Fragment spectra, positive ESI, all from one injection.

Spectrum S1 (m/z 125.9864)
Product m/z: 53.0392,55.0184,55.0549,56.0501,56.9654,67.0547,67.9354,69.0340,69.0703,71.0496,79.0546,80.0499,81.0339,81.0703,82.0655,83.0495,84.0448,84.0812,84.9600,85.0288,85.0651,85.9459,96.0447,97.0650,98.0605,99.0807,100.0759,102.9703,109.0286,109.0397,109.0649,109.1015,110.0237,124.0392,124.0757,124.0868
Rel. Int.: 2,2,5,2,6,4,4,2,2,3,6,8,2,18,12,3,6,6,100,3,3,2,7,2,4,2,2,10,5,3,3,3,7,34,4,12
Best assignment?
Formula: undetermined. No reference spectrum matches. Eluted at 2.0 min.

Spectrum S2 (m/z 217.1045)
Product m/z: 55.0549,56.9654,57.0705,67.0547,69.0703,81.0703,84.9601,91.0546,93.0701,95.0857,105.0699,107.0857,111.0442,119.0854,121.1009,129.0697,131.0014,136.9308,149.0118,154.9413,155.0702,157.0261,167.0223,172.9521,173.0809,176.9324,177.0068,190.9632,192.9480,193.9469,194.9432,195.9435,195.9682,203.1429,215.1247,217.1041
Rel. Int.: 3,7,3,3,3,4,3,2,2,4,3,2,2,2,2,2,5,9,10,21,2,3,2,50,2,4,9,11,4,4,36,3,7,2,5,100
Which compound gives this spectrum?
Likely inorganic or metal-containing ion. This scan alone may not settle the call. (p = 0.78). Eluted at 2.0 min.

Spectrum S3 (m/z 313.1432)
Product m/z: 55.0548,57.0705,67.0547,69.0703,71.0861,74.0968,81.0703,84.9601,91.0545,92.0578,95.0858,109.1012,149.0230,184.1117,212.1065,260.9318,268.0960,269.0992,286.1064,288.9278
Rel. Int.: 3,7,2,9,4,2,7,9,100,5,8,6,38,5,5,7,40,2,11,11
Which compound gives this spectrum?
[M+H]+ of C19H20O4; probably Benzyl butyl phthalate, CCCCOC(=O)c1ccccc1C(=O)OCc1ccccc1 or a near isomer. (p = 0.71). Eluted at 2.0 min.
Fragment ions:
  57.0705: C4H9+
  69.0703: C5H9+
  71.0861: C5H11+
  81.0703: C6H9+
  91.0545: C7H7+
  95.0858: C7H11+
  109.1012: C8H13+
  149.0230: C8H5O3+
Structure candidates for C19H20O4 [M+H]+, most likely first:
  24% Benzyl butyl phthalate, CCCCOC(=O)c1ccccc1C(=O)OCc1ccccc1
  76% other

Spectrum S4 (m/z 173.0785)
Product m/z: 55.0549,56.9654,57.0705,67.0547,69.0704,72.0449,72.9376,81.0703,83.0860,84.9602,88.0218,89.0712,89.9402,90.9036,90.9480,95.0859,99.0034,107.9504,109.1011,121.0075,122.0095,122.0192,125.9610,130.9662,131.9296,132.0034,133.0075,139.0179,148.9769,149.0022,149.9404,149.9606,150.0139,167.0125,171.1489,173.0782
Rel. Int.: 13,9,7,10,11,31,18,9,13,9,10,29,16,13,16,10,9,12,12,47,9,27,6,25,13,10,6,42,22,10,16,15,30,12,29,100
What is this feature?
By mass alone: 57.0705 C4H9+. Formula: undetermined. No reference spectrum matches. Eluted at 2.0 min.

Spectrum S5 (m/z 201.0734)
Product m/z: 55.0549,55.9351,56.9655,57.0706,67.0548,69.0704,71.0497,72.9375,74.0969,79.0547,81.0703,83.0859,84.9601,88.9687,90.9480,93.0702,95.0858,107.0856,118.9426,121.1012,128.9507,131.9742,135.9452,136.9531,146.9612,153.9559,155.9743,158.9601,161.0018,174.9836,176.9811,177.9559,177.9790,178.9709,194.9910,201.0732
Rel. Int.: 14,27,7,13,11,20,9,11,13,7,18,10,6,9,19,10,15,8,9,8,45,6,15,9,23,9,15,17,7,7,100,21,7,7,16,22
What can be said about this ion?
By mass alone: 71.0497 C4H7O+, 69.0704 C5H9+, 57.0706 C4H9+, 55.0549 C4H7+. Formula: undetermined. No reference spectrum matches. Eluted at 2.0 min.

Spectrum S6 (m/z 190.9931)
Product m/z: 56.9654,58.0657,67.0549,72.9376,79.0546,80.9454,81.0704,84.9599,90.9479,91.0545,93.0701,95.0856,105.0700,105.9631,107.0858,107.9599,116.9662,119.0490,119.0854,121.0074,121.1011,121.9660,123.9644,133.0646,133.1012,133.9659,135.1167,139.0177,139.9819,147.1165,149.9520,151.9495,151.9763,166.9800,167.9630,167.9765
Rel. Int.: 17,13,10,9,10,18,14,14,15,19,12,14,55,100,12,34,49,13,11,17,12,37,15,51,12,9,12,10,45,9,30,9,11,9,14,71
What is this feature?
Likely inorganic or metal-containing ion. This scan alone may not settle the call. (p = 0.78). Eluted at 2.1 min.

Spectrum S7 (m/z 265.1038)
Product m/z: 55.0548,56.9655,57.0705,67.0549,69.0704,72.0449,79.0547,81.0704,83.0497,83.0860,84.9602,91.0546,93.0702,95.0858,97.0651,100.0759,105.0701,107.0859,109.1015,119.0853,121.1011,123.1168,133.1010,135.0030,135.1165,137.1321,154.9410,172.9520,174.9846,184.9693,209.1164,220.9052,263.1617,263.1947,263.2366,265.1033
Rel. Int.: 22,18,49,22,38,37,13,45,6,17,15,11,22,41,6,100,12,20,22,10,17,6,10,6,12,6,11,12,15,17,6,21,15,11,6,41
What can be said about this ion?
Best ion formula, uncertain: C12H18NaO5+. This scan alone may not settle the call. (p = 0.68). Eluted at 2.0 min.
Fragment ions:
  55.0548: C4H7+
  57.0705: C4H9+
  67.0549: C5H7+
  69.0704: C5H9+
  79.0547: C6H7+
  81.0704: C6H9+
  83.0497: C5H7O+
  83.0860: C6H11+
  91.0546: C7H7+
  93.0702: C7H9+
  95.0858: C7H11+
  97.0651: C6H9O+
  105.0701: C8H9+
  107.0859: C8H11+
  109.1015: C8H13+
  119.0853: C9H11+
  121.1011: C9H13+
  123.1168: C9H15+
  133.1010: C10H13+
  135.1165: C10H15+
  137.1321: C10H17+
  265.1033: C12H18NaO5+ precursor

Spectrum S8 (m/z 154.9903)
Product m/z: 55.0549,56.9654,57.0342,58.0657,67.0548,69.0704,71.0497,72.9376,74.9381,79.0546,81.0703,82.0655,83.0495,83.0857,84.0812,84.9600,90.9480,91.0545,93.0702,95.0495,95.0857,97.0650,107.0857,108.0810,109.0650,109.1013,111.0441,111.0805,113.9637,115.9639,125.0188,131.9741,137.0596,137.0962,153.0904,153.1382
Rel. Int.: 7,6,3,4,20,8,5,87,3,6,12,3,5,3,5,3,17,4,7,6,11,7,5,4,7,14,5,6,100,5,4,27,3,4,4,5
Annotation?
Probably not a sample metabolite as such: iron adduct ion, FeC4H7N2O+. (p = 0.94). Eluted at 2.0 min.

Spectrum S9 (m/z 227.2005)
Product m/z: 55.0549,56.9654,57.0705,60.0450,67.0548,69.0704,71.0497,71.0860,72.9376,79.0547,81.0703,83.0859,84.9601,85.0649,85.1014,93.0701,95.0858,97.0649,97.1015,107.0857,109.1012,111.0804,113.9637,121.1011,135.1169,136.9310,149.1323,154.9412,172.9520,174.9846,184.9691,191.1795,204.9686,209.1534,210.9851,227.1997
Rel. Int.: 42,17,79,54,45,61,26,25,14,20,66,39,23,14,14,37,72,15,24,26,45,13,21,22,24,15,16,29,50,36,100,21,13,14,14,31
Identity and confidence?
Ion C14H27O2+, likely [M+H]+ of C14H26O2; structure open. (p = 0.97). Eluted at 2.0 min.
Fragment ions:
  55.0549: C4H7+
  57.0705: C4H9+
  67.0548: C5H7+
  69.0704: C5H9+
  71.0497: C4H7O+
  71.0860: C5H11+
  79.0547: C6H7+
  81.0703: C6H9+
  83.0859: C6H11+
  85.0649: C5H9O+
  85.1014: C6H13+
  93.0701: C7H9+
  95.0858: C7H11+
  97.0649: C6H9O+
  97.1015: C7H13+
  107.0857: C8H11+
  109.1012: C8H13+
  111.0804: C7H11O+
  121.1011: C9H13+
  149.1323: C11H17+ (loss of C3H10O2)
  191.1795: C14H23+ (loss of 2 H2O)
  227.1997: C14H27O2+ precursor

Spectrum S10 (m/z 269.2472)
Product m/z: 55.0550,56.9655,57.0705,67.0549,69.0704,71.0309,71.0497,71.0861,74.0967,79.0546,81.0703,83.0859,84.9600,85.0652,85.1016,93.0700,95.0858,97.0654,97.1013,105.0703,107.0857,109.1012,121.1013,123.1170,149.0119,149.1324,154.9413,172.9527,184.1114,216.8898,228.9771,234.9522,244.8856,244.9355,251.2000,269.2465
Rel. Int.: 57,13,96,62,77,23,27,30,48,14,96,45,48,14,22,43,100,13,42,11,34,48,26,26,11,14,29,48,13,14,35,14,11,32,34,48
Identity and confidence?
Ion C17H33O2+, likely [M+H]+ of C17H32O2; structure open. (p = 0.74). Eluted at 2.1 min.
Fragment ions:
  55.0550: C4H7+
  57.0705: C4H9+
  67.0549: C5H7+
  69.0704: C5H9+
  71.0497: C4H7O+
  71.0861: C5H11+
  79.0546: C6H7+
  81.0703: C6H9+
  83.0859: C6H11+
  85.0652: C5H9O+
  85.1016: C6H13+
  93.0700: C7H9+
  95.0858: C7H11+
  97.0654: C6H9O+
  97.1013: C7H13+
  105.0703: C8H9+
  107.0857: C8H11+
  109.1012: C8H13+
  121.1013: C9H13+
  123.1170: C9H15+
  269.2465: C17H33O2+ precursor

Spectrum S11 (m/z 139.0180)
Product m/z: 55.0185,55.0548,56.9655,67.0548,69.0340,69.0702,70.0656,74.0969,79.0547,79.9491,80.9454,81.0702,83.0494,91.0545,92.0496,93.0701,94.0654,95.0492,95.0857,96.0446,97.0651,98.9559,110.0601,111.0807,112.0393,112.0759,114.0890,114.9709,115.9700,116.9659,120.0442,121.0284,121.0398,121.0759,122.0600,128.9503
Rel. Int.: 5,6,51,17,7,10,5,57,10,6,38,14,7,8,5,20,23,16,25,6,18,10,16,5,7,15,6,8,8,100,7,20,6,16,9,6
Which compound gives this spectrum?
Likely inorganic or metal-containing ion. This scan alone may not settle the call. (p = 0.78). Eluted at 2.1 min.

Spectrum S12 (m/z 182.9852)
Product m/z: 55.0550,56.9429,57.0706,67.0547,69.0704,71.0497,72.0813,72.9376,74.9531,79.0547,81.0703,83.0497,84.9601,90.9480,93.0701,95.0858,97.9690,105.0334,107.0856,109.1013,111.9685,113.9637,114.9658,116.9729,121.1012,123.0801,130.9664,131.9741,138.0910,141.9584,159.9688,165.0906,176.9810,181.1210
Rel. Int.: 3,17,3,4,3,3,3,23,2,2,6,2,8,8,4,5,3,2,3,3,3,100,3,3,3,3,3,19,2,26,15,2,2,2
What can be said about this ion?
Likely inorganic or metal-containing ion. (p = 0.80). Eluted at 2.0 min.

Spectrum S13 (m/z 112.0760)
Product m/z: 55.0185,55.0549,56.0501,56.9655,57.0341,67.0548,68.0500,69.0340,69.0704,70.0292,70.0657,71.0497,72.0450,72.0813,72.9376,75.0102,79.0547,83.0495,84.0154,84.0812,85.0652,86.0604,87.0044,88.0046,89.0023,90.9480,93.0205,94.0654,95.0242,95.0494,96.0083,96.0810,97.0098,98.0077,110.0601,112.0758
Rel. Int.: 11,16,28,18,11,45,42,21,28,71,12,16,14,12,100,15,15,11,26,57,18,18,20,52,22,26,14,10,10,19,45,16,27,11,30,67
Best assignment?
Best ion formula, uncertain: C6H10NO+. This ion alone may not settle the call. (p = 0.72). Eluted at 2.0 min.
Fragment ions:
  55.0185: C3H3O+ (loss of C3H7N)
  55.0549: C4H7+ (loss of C2H3NO)
  56.0501: C3H6N+ (loss of C3H4O)
  57.0341: C3H5O+ (loss of C3H5N)
  67.0548: C5H7+ (loss of CH3NO)
  68.0500: C4H6N+ (loss of C2H4O)
  69.0340: C4H5O+ (loss of C2H5N)
  69.0704: C5H9+ (loss of HNCO)
  70.0292: C3H4NO+ (loss of C3H6)
  70.0657: C4H8N+ (loss of C2H2O)
  71.0497: C4H7O+ (loss of C2H3N)
  72.0450: C3H6NO+ (loss of C3H4)
  83.0495: C5H7O+ (loss of CH3N)
  84.0812: C5H10N+ (loss of CO)
  85.0652: C5H9O+ (loss of HCN)
  86.0604: C4H8NO+ (loss of C2H2)
  94.0654: C6H8N+ (loss of H2O)
  95.0494: C6H7O+ (loss of NH3)
  112.0758: C6H10NO+ precursor

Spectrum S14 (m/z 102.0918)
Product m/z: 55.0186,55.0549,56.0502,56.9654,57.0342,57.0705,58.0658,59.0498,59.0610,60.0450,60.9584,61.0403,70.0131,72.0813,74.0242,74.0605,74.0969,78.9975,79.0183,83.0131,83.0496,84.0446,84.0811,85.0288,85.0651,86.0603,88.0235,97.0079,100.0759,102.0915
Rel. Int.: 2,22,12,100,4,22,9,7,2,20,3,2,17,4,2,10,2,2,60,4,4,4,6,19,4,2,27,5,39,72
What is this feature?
Best ion formula, uncertain: C5H12NO+. Much of the strong signal is not assigned to this ion. Eluted at 2.1 min.

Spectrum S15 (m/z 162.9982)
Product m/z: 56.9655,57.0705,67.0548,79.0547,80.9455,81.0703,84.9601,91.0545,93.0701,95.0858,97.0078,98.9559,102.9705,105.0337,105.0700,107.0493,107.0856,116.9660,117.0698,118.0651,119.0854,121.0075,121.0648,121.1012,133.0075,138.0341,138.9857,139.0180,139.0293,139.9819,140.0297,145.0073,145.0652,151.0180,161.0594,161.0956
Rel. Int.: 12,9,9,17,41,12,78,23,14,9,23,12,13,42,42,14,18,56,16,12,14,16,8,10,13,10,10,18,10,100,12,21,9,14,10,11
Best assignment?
Likely inorganic or metal-containing ion. This scan alone may not settle the call. (p = 0.78). Eluted at 2.0 min.

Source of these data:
MS platform: Q Exactive Plus
Study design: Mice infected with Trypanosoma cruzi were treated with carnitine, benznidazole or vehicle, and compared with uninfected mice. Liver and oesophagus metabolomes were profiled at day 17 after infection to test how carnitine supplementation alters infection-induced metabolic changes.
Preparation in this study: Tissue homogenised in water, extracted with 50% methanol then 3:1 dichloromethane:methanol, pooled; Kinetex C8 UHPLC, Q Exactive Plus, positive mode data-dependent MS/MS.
Run type: pooled QC
Method: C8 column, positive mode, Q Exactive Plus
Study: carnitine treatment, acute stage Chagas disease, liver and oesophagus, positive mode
